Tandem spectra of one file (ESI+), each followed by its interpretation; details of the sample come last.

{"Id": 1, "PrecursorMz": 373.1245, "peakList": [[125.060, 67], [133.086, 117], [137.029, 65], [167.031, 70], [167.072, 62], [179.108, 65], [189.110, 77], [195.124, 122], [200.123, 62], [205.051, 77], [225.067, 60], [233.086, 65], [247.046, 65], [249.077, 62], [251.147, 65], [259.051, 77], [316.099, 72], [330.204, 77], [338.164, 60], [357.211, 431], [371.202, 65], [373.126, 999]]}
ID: By mass alone: 133.086 C6H13O3+. No confident formula. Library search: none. RT 1.9 min.

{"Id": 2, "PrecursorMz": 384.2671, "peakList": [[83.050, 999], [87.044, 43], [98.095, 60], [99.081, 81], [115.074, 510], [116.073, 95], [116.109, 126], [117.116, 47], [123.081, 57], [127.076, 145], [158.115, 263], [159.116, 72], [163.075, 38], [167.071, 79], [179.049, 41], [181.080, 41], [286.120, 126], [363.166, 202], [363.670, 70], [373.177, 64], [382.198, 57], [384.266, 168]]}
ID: By mass alone: 167.071 C9H11O3+, 123.081 C8H11O+, 99.081 C6H11O+, 83.050 C5H7O+. No confident formula. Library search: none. RT 2.8 min.

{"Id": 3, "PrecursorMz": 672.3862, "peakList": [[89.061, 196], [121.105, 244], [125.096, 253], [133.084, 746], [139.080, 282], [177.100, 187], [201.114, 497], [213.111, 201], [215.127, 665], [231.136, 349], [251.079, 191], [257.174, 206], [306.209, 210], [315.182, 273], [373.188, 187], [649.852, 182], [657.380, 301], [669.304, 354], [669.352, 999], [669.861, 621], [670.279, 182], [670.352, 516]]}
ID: By mass alone: 125.096 C8H13O+. No confident formula. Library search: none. RT 4.5 min.

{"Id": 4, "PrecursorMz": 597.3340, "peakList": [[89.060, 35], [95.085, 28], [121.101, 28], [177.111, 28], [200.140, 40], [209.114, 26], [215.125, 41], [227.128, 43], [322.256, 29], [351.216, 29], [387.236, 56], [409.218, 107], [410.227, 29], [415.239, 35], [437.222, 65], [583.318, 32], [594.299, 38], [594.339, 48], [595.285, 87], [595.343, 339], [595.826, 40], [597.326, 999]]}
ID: By mass alone: 121.101 C9H13+, 95.085 C7H11+, 89.060 C4H9O2+. No confident formula. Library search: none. RT 5.0 min.

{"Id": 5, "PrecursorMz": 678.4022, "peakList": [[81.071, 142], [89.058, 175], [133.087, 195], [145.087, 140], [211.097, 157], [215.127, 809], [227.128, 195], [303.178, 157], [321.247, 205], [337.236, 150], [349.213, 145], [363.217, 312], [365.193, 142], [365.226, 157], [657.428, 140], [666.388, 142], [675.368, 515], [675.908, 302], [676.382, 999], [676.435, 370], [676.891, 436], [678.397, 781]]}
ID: No confident formula. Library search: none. RT 5.2 min.

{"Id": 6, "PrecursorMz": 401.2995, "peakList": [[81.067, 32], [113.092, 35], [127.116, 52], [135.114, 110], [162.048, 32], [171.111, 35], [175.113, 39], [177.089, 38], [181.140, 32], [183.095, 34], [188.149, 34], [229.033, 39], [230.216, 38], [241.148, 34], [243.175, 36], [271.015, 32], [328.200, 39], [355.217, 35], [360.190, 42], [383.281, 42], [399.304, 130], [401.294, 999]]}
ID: No confident formula. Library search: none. RT 5.8 min.

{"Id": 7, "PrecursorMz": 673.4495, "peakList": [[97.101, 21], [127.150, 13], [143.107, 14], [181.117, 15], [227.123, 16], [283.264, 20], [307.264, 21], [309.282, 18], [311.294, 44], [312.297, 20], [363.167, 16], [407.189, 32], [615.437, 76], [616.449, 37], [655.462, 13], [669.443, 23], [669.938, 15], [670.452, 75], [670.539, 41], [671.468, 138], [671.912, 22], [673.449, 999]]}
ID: By mass alone: 143.107 C8H15O2+, 97.101 C7H13+. No confident formula. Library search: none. RT 7.8 min.

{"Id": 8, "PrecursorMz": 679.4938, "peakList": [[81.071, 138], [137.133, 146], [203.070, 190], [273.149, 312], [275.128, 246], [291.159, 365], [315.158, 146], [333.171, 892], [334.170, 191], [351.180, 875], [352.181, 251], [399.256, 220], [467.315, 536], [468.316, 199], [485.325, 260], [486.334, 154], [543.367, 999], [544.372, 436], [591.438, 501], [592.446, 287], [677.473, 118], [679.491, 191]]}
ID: Candidate ion formulas, none certain: C43H67O6+ (80% of fragment height). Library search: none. RT 8.8 min.

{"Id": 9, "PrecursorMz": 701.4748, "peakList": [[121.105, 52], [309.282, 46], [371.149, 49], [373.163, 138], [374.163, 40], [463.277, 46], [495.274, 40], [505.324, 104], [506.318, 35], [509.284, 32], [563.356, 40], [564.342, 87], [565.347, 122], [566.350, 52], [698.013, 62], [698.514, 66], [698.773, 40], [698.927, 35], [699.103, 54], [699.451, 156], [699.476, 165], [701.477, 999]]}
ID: Ion formula probably C38H70O9P+. RT 8.8 min.

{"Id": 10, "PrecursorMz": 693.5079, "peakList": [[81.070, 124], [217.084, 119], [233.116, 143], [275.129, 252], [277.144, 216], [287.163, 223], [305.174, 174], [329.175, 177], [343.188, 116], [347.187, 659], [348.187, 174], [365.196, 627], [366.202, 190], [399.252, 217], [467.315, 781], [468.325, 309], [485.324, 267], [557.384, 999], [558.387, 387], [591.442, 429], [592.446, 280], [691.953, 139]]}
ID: By mass alone: 81.070 C6H9+. No confident formula. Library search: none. RT 8.9 min.

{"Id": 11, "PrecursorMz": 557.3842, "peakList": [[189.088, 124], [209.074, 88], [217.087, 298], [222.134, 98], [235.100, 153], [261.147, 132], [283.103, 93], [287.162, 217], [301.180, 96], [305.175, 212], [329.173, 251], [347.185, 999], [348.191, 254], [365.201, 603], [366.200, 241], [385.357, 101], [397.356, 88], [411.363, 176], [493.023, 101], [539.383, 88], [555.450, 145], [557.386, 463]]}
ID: No confident formula. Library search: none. RT 8.9 min.

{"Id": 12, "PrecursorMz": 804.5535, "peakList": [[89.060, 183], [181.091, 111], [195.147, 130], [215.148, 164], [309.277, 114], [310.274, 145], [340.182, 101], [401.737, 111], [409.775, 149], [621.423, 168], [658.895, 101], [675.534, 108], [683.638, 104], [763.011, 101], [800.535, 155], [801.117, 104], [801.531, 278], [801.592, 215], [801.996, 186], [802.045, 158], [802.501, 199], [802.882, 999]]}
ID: Ion formula probably C46H79NO8P+. RT 9.2 min.

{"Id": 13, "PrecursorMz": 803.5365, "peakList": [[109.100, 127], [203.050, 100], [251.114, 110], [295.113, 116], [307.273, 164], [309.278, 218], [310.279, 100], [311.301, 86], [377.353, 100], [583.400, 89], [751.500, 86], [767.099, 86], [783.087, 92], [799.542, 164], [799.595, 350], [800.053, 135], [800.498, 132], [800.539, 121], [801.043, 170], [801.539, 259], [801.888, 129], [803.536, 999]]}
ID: By mass alone: 109.100 C8H13+. No confident formula. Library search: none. RT 9.2 min.
